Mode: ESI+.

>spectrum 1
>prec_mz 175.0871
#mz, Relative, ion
175.0870, 1.000, C10H11N2O+ precursor
130.0655, 0.275, C9H8N+
112.0759, 0.151, 
91.0544, 0.268, C7H7+
72.0809, 0.224, 
64.9384, 0.160, 
-> C10H11N2O+; most likely C10H10N2O as [M+H]+. No structure assigned. This scan alone may not settle the call. (p = 0.83). CE 30.
Possible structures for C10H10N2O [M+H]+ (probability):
  indole-3-acetamide, NC(=O)Cc1c[nH]c2ccccc12 0.19
  something else 0.81

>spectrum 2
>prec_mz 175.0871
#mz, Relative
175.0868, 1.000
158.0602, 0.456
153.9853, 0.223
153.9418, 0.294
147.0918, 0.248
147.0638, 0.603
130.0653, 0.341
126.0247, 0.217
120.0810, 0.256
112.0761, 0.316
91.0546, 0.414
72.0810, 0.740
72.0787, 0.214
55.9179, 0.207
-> Composition C10H11N2O+; not identified further. This scan alone may not settle the call. CE 30.

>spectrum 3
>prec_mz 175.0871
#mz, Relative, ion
175.0873, 0.614, C10H11N2O+ precursor
158.0609, 0.256, C10H8NO+
153.9057, 0.175, 
147.0765, 0.093, 
147.0636, 0.229, 
130.0652, 1.000, C9H8N+
129.1029, 0.082, 
118.0862, 0.103, 
112.0759, 0.110, 
87.0999, 0.122, 
82.0405, 0.088, 
72.0809, 0.211, 
60.0559, 0.115, 
59.0141, 0.076, 
55.9449, 0.091, 
54.0574, 0.085, 
-> C10H11N2O+; most likely C10H10N2O as [M+H]+. No structure assigned. This scan alone may not settle the call. (p = 0.84). CE 30.
Possible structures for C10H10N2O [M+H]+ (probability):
  indole-3-acetamide, NC(=O)Cc1c[nH]c2ccccc12 0.19
  something else 0.81

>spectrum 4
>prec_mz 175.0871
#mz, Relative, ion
175.0868, 0.274, C10H11N2O+ precursor
158.0605, 0.133, C10H8NO+
133.0844, 0.045, 
130.0653, 1.000, C9H8N+ indolylmethyl (quinolinium)
129.1024, 0.208, 
125.0579, 0.045, 
118.0865, 0.215, 
112.0758, 0.111, 
91.0542, 0.053, C7H7+
87.1000, 0.060, 
86.0966, 0.051, 
72.0809, 0.228, 
50.9628, 0.043, 
-> [M+H]+ of C10H10N2O, probably indole-3-acetamide, NC(=O)Cc1c[nH]c2ccccc12. (p = 0.71). CE 30.
Possible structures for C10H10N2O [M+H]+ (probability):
  indole-3-acetamide, NC(=O)Cc1c[nH]c2ccccc12 0.71
  N-(1H-indol-3-ylmethyl)formamide, O=CNCc1c[nH]c2ccccc12 0.05
  something else 0.24

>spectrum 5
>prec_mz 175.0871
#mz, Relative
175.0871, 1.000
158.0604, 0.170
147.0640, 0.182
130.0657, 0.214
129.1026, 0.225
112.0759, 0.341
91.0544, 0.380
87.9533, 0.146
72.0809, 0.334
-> Composition C10H11N2O+; not identified further. This scan alone may not settle the call. CE 30.

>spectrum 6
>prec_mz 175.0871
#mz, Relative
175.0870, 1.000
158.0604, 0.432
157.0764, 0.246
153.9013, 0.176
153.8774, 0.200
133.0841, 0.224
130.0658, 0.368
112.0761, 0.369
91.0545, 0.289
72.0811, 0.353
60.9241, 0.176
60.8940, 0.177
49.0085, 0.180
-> C10H11N2O+; most likely C10H10N2O as [M+H]+. No structure assigned. CE 30.

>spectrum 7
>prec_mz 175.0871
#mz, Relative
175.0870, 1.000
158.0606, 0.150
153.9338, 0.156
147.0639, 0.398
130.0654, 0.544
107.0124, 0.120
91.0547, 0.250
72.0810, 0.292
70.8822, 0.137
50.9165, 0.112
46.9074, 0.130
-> Composition C10H11N2O+; not identified further. This scan alone may not settle the call. CE 30.

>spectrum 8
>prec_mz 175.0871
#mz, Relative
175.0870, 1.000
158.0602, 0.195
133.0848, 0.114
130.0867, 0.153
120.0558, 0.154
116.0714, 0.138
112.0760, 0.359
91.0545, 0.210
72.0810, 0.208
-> Composition C10H11N2O+; not identified further. This scan alone may not settle the call. CE 30.

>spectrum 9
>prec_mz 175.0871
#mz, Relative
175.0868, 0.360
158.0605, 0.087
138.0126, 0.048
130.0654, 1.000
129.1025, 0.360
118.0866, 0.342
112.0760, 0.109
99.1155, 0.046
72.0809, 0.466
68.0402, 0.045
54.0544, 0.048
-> [M+H]+ of C10H10N2O, probably indole-3-acetamide, NC(=O)Cc1c[nH]c2ccccc12. CE 30.

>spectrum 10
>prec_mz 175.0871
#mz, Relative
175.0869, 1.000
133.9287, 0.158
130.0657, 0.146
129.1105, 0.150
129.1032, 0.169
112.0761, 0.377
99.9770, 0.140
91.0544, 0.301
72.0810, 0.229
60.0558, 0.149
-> Composition C10H11N2O+; not identified further. This scan alone may not settle the call. CE 30.

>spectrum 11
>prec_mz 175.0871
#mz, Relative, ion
175.0873, 0.435, C10H11N2O+ precursor
158.0601, 0.142, C10H8NO+
153.8553, 0.062, 
153.8322, 0.064, 
147.0641, 0.081, 
130.0653, 1.000, C9H8N+
118.0867, 0.091, 
91.0544, 0.081, C7H7+
87.1000, 0.114, 
72.0810, 0.195, 
-> Tentatively indole-3-acetamide, NC(=O)Cc1c[nH]c2ccccc12 (C10H10N2O, [M+H]+). (p = 0.69). CE 30.
Possible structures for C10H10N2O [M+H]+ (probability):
  indole-3-acetamide, NC(=O)Cc1c[nH]c2ccccc12 0.69
  N-(1H-indol-3-ylmethyl)formamide, O=CNCc1c[nH]c2ccccc12 0.05
  something else 0.26

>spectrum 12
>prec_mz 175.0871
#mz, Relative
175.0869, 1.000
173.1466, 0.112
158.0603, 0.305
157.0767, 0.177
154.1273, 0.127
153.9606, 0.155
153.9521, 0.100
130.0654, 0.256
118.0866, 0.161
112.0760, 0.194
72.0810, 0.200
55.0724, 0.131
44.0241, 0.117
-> Composition C10H11N2O+; not identified further. This scan alone may not settle the call. CE 30.

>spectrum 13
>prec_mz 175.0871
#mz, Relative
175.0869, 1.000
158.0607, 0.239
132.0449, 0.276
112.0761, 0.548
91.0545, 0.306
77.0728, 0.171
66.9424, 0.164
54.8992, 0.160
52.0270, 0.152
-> Composition C10H11N2O+; not identified further. This scan alone may not settle the call. CE 30.

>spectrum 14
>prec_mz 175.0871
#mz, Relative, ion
175.0872, 1.000, C10H11N2O+ precursor
165.9925, 0.133, 
158.0602, 0.188, C10H8NO+
130.0656, 0.303, C9H8N+
129.1028, 0.204, 
124.9106, 0.178, 
91.0544, 0.271, C7H7+
72.0810, 0.212, 
-> C10H11N2O+; most likely C10H10N2O as [M+H]+. No structure assigned. (p = 0.85). CE 30.
Possible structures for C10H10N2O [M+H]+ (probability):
  indole-3-acetamide, NC(=O)Cc1c[nH]c2ccccc12 0.20
  something else 0.80

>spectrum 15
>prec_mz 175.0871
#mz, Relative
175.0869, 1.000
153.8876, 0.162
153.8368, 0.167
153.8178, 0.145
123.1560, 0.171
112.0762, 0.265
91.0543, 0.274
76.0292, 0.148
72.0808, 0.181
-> Composition C10H11N2O+; not identified further. This scan alone may not settle the call. CE 30.

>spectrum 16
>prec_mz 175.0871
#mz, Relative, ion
175.0869, 0.394, C10H11N2O+ precursor
158.0600, 0.123, C10H8NO+
153.9107, 0.060, 
147.0916, 0.058, C9H11N2+
147.0637, 0.093, 
142.1410, 0.056, 
130.0654, 1.000, C9H8N+
118.0866, 0.076, 
112.0757, 0.125, 
87.0999, 0.070, 
72.0811, 0.230, 
41.9551, 0.048, 
-> Tentatively indole-3-acetamide, NC(=O)Cc1c[nH]c2ccccc12 (C10H10N2O, [M+H]+). (p = 0.69). CE 30.
Possible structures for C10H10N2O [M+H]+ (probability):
  indole-3-acetamide, NC(=O)Cc1c[nH]c2ccccc12 0.69
  N-(1H-indol-3-ylmethyl)formamide, O=CNCc1c[nH]c2ccccc12 0.05
  something else 0.26

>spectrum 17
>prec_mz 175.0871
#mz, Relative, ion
175.0868, 0.310, C10H11N2O+ precursor
158.0605, 0.120, C10H8NO+
153.9827, 0.045, 
153.8967, 0.055, 
147.0640, 0.061, 
142.1099, 0.048, 
130.0654, 1.000, C9H8N+
129.1024, 0.091, 
128.8263, 0.048, 
118.0865, 0.098, 
112.0758, 0.104, 
87.0999, 0.067, 
72.0810, 0.210, 
58.9751, 0.057, 
-> C10H11N2O+; most likely C10H10N2O as [M+H]+. No structure assigned. This scan alone may not settle the call. (p = 0.84). CE 30.
Possible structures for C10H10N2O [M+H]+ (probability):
  indole-3-acetamide, NC(=O)Cc1c[nH]c2ccccc12 0.19
  something else 0.81

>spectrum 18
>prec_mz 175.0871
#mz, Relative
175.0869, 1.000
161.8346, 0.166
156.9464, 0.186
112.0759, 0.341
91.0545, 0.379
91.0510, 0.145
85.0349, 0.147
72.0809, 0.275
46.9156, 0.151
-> Composition C10H11N2O+; not identified further. This scan alone may not settle the call. CE 30.

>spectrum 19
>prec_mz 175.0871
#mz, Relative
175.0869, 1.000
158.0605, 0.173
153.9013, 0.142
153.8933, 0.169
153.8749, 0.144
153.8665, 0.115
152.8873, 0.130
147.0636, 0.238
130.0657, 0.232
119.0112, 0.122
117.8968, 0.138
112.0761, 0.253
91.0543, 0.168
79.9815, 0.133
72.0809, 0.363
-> Composition C10H11N2O+; not identified further. This scan alone may not settle the call. CE 30.

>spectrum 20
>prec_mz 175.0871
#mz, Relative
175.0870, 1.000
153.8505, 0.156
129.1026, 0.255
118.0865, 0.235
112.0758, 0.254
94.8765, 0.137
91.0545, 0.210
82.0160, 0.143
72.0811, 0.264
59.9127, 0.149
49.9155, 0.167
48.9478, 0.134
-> Composition C10H11N2O+; not identified further. This scan alone may not settle the call. CE 30.

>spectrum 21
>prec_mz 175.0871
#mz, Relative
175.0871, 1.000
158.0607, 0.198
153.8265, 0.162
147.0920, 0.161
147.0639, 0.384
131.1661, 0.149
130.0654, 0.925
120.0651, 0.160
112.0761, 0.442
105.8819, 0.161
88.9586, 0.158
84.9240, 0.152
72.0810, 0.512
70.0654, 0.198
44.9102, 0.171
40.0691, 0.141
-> Composition C10H11N2O+; not identified further. This scan alone may not settle the call. CE 30.

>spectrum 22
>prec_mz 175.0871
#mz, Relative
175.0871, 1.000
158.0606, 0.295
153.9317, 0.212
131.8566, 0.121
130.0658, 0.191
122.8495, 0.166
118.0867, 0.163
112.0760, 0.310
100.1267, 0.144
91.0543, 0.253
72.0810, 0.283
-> Composition C10H11N2O+; not identified further. This scan alone may not settle the call. CE 30.

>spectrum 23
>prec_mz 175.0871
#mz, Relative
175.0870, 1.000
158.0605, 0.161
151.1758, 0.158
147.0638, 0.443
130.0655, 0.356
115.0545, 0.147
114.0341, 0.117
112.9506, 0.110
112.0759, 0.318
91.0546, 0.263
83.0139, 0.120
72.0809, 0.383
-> Composition C10H11N2O+; not identified further. This scan alone may not settle the call. CE 30.

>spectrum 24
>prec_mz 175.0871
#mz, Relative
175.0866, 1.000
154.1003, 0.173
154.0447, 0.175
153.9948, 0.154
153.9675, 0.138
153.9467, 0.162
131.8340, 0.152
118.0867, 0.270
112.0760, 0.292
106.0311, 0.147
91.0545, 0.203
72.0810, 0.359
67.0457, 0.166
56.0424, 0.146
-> Composition C10H11N2O+; not identified further. This scan alone may not settle the call. CE 30.

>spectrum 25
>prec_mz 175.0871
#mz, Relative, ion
175.0867, 0.391, C10H11N2O+ precursor
158.0603, 0.126, C10H8NO+
154.9807, 0.049, 
147.0922, 0.063, C9H11N2+
147.0634, 0.055, 
142.9784, 0.047, 
130.0653, 1.000, C9H8N+ indolylmethyl (quinolinium)
129.1027, 0.194, 
118.0862, 0.241, 
112.0761, 0.103, 
110.0353, 0.051, 
86.0966, 0.059, 
72.0810, 0.387, 
63.0782, 0.045, 
-> [M+H]+ of C10H10N2O, probably indole-3-acetamide, NC(=O)Cc1c[nH]c2ccccc12. (p = 0.71). CE 30.
Possible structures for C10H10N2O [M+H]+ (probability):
  indole-3-acetamide, NC(=O)Cc1c[nH]c2ccccc12 0.71
  N-(1H-indol-3-ylmethyl)formamide, O=CNCc1c[nH]c2ccccc12 0.05
  something else 0.24

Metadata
Organism or sample type: Bacteroides uniformis
Instrument: Thermo Orbitrap Exploris 480
Sample metadata: material: culture supernatant; strain: strain A7; medium: tryptic soy broth; sample source: Human gut bacteria; chromatography: Reversed phase; CORTECS UPLC T3 (50 x 2.1mm, 1.6um); condition: Control
Title: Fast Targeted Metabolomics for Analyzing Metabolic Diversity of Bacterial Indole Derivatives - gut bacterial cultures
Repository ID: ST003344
